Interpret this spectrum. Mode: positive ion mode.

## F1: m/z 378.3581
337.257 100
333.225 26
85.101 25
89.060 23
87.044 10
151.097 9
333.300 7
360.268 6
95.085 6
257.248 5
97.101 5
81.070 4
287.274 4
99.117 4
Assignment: Composition C21H48NO4+; not identified further. Elutes at 676 s.

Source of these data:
Source given for the study: environmental samples
Acquired on: Q Exactive
Study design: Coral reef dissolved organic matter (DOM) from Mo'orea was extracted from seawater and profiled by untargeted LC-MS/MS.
Setting: coral reef, Mo'orea
Material: seawater DOM (PPL extract)
Method: Q Exactive LC-MS/MS, PPL extract
Dataset: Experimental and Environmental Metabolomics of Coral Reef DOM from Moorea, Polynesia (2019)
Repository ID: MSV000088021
